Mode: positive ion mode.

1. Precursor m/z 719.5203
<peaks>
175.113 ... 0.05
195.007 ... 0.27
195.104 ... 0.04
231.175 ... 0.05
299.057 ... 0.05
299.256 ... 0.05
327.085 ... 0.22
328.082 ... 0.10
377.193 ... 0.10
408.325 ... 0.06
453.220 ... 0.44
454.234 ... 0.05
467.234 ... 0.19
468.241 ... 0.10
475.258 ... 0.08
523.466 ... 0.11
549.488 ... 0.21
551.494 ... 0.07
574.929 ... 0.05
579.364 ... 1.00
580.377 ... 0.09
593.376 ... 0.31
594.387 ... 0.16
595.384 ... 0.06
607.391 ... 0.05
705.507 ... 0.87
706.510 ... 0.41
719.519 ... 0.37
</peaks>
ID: Tentatively CCCCCCC=CCCCCCCCCCC(=O)OC(COC(=O)CCCCCCCCCCCCCCC)COP(=O)(O)OCCO or a related isomer (C39H75O9P, [M+H]+). This scan alone may not settle the call. Estimated probability 0.58. tR 11.8 min.
Ranked candidates for C39H75O9P [M+H]+: CCCCCCC=CCCCCCCCCCC(=O)OC(COC(=O)CCCCCCCCCCCCCCC)COP(=O)(O)OCCO, p=0.58 | none of these, p=0.42

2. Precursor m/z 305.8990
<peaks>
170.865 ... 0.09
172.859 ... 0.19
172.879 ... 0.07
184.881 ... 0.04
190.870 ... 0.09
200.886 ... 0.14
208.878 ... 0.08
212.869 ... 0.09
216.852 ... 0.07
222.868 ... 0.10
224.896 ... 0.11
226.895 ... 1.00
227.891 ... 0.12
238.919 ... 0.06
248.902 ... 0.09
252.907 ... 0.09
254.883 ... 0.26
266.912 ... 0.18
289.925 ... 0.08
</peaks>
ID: Likely inorganic or metal-containing ion. Estimated probability 0.65. tR 12.3 min.

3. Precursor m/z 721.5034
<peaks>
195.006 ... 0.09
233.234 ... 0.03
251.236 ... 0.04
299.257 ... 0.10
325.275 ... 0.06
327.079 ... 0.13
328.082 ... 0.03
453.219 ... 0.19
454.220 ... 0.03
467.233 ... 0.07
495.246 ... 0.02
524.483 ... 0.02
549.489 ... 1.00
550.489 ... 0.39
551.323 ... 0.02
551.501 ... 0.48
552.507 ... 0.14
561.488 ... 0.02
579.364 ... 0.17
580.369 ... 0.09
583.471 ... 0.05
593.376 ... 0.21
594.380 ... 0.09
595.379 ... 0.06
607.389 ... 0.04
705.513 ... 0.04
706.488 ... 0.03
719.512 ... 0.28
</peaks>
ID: C38H74O10P+; most likely C38H73O10P as [M+H]+. No structure assigned. Likely class: Glycerophospholipids. This scan alone may not settle the call. Estimated probability 0.91. tR 12.1 min.

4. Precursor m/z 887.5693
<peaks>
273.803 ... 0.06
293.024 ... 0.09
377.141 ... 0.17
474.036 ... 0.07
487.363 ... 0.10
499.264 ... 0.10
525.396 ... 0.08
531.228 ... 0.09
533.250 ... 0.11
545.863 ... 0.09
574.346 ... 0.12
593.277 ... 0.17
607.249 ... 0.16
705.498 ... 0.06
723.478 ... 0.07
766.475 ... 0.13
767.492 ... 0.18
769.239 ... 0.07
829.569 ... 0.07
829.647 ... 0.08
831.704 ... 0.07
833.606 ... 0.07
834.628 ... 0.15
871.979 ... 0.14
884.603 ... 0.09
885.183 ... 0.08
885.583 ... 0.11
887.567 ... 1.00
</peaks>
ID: Tentative composition C55H75N4O6+. This scan alone may not settle the call. Estimated probability 0.72. tR 12.0 min.

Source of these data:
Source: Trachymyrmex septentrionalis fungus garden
Acquired on: maXis
Material: fungus garden
Extract: dichloromethane/methanol
Method: C18 reversed phase, ESI, maXis Q-TOF
Title: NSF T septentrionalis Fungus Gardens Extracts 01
